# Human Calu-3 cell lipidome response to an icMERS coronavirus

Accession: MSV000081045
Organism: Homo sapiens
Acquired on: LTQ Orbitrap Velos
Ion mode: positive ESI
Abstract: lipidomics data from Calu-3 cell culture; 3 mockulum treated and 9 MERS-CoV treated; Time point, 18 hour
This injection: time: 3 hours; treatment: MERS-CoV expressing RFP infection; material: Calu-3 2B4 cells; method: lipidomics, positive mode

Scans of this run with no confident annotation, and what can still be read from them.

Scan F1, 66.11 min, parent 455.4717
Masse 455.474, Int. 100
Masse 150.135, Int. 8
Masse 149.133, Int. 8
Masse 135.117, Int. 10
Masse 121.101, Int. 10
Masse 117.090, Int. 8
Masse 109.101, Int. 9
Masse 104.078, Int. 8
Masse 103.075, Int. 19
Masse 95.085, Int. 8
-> Low-mass fragments fit 135.117 C10H15+, 121.101 C9H13+, 109.101 C8H13+, 103.075 C5H11O2+, 95.085 C7H11+.

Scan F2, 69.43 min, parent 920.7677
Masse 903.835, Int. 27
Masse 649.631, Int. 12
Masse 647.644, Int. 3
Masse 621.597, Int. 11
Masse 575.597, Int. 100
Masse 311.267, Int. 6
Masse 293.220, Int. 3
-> Best ion formula, uncertain: C59H102NO6+. (p = 0.83).
Peak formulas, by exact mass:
621.597 = C44H77O+

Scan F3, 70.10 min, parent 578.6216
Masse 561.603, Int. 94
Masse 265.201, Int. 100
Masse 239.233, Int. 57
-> Ion formula C39H80NO+; adduct and structure open. A better scan would help confirm this.

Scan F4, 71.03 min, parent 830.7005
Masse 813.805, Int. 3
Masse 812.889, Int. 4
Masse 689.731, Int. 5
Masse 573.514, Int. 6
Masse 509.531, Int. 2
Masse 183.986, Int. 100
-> Best ion formula, uncertain: C48H97NO7P+. A better scan would help confirm this.

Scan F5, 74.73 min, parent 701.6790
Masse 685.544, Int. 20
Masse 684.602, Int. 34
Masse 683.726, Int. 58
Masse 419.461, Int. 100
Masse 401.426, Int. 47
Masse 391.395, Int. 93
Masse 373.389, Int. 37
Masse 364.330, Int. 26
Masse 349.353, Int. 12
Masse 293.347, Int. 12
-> Best ion formula, uncertain: C47H89O3+.

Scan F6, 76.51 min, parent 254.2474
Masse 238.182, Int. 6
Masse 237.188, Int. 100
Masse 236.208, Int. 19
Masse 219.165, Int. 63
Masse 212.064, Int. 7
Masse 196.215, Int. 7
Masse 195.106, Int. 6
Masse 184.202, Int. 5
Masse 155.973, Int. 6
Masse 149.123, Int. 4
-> Ion formula C16H32NO+; adduct and structure open. A better scan would help confirm this. Much of the strong signal is not assigned to this ion.

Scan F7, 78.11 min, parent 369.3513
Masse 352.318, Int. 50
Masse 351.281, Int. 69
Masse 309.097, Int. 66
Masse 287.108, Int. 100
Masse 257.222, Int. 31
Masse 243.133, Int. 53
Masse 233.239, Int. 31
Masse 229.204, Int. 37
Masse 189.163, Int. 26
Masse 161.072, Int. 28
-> Best ion formula, uncertain: C27H45+. A better scan would help confirm this. Much of the strong signal is not assigned to this ion.

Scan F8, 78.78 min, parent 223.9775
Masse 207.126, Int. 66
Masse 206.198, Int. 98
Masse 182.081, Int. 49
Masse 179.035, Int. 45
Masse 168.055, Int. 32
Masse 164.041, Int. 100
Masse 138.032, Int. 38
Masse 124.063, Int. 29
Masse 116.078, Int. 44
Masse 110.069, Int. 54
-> No annotation.
